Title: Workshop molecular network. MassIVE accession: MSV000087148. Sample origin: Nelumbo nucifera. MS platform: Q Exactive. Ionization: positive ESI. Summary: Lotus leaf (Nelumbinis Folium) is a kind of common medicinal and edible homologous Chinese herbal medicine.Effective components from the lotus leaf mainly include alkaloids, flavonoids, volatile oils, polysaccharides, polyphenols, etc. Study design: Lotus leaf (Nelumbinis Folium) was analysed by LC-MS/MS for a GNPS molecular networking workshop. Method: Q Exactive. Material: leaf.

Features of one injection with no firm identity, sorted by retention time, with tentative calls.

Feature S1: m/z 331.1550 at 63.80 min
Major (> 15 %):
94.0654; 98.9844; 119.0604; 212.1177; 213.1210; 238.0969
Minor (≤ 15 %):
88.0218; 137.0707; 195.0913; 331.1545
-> Main product ions: 212.1177 C13H14N3+, 119.0604 C7H7N2+, 94.0654 C6H8N+. Best ion formula, uncertain: C20H19N4O+. Class: Benzene and substituted derivatives.
Structure candidates for C20H18N4O [M+H]+, most likely first: 1-(N,N'-diphenylcarbamimidoyl)-3-phenylurea, O=C(NC(=Nc1ccccc1)Nc1ccccc1)Nc1ccccc1 0.34; other 0.66

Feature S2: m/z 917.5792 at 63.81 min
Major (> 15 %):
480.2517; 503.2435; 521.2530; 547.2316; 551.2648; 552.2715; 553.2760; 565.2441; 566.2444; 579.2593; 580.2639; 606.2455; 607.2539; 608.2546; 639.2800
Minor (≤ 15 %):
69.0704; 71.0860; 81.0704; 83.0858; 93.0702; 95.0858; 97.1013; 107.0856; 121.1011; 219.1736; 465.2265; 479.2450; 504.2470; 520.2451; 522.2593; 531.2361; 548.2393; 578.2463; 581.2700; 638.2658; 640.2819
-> By mass alone: 121.1011 C9H13+, 107.0856 C8H11+, 95.0858 C7H11+, 93.0702 C7H9+, 83.0858 C6H11+, 81.0704 C6H9+, 71.0860 C5H11+, 69.0704 C5H9+.

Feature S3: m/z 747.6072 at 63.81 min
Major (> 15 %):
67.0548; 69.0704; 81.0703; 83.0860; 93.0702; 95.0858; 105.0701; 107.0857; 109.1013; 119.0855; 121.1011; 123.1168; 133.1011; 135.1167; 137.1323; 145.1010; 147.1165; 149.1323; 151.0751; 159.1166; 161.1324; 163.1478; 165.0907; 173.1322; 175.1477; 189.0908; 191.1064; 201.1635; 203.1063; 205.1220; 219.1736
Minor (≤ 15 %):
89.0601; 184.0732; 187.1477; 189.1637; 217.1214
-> Formula candidates: C53H79O2+, score 0.71; C41H83N2O9+, score 0.08. Top candidate: [M+H]+ of C53H78O2. By mass alone: 149.1323 C11H17+, 135.1167 C10H15+, 121.1011 C9H13+, 109.1013 C8H13+, 107.0857 C8H11+, 95.0858 C7H11+, 93.0702 C7H9+, 81.0703 C6H9+.

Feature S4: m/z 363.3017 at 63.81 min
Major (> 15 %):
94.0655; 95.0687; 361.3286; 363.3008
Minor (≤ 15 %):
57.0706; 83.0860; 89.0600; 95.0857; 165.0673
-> By mass alone: 94.0655 C6H8N+, 89.0600 C4H9O2+.

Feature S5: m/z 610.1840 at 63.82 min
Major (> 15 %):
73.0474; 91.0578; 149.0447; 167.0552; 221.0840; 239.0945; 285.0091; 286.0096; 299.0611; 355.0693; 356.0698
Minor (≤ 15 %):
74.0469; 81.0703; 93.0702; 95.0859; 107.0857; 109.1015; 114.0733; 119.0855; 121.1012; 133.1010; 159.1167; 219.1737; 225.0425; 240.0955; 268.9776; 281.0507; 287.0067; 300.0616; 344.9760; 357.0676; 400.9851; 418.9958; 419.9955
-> Reads as siloxane background ion.

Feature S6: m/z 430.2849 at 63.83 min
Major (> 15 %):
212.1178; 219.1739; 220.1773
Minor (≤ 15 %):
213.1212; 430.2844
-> Fragment formulas: 219.1739 C15H23O+, 212.1178 C13H14N3+. Best ion formula, uncertain: C28H36N3O+.
Structure candidates for C28H35N3O [M+H]+, most likely first: CC(C)(C)c1cc(CNC(=Nc2ccccc2)Nc2ccccc2)cc(C(C)(C)C)c1O (in silico) 0.13; other 0.87

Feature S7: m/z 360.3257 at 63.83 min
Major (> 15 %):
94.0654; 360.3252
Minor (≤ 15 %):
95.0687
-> Ion C24H42NO+, likely [M+H]+ of C24H41NO; structure open.
Structure candidates for C24H41NO [M+H]+, most likely first: N-phenyloctadecanamide, CCCCCCCCCCCCCCCCCC(=O)Nc1ccccc1 0.11; N,N-bis(prop-1-ynyl)octadecanamide, CC#CN(C#CC)C(=O)CCCCCCCCCCCCCCCCC 0.06; other 0.83

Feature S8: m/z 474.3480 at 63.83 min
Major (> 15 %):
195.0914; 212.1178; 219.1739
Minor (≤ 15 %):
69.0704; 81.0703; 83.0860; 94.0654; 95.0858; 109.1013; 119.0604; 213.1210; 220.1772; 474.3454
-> Formula candidates: C31H44N3O+, score 0.25. By mass alone: 119.0604 C7H7N2+, 109.1013 C8H13+, 95.0858 C7H11+, 94.0654 C6H8N+, 81.0703 C6H9+.

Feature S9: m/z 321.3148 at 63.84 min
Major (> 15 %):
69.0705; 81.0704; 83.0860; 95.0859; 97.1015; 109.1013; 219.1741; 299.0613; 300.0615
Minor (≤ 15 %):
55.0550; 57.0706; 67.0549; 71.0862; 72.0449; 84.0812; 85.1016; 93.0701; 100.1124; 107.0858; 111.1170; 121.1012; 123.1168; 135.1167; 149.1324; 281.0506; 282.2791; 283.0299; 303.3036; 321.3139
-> By mass alone: 121.1012 C9H13+, 111.1170 C8H15+, 109.1013 C8H13+, 100.1124 C6H14N+, 97.1015 C7H13+, 95.0859 C7H11+, 83.0860 C6H11+, 81.0704 C6H9+.

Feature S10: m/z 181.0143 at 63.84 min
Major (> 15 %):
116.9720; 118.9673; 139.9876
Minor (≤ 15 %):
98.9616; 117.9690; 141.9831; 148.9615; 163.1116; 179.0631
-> Reads as inorganic or metal-containing ion.

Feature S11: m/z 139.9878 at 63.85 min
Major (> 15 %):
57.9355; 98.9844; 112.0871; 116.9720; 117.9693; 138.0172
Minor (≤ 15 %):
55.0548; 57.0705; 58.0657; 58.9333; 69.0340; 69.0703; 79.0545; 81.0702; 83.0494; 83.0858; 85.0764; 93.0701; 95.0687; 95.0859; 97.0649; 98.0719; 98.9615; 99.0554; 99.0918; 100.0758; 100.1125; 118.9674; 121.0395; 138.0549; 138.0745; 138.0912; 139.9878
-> No confident match or formula.

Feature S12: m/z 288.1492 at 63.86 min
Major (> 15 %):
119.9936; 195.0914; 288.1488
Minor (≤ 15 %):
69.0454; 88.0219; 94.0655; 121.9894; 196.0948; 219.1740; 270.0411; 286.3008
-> [M+H]+ of C19H17N3; a weak lead is Triphenylguanidine, c1ccc(N=C(Nc2ccccc2)Nc2ccccc2)cc1 or something close to it.

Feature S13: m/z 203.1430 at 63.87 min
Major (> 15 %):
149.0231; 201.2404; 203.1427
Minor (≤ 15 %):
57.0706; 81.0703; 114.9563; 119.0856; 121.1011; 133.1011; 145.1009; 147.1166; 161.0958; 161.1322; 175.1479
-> Best ion formula, uncertain: C14H19O+.

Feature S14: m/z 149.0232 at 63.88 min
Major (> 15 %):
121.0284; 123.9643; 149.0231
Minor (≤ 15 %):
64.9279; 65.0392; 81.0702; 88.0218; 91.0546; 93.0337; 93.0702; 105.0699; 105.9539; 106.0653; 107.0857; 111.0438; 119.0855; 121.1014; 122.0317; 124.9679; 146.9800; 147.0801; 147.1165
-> Fragment formulas: 121.0284 C7H5O2+, 65.0392 C5H5+. Best ion formula, uncertain: C8H5O3+.

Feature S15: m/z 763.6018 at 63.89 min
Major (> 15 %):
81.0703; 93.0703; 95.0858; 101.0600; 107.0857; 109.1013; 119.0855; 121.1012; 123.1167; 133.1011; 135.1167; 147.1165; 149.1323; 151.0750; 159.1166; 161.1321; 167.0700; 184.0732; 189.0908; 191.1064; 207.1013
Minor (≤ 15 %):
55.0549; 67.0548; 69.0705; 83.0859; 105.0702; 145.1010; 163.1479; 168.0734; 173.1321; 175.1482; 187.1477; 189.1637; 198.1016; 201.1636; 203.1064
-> By mass alone: 149.1323 C11H17+, 135.1167 C10H15+, 121.1012 C9H13+, 109.1013 C8H13+, 107.0857 C8H11+, 95.0858 C7H11+, 93.0703 C7H9+, 81.0703 C6H9+.

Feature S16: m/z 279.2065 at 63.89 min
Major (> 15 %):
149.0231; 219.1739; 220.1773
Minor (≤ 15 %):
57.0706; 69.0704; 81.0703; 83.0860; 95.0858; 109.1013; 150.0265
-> Best ion formula, uncertain: C16H27N2O2+.
Structure candidates for C16H26N2O2 [M+H]+, most likely first: (3,5-ditert-butyl-4-hydroxyphenyl)methylurea, CC(C)(C)c1cc(CNC(N)=O)cc(C(C)(C)C)c1O 0.13; CN(Cc1cc(C(C)(C)C)c(O)c(C(C)(C)C)c1)N=O (in silico) 0.09; other 0.78
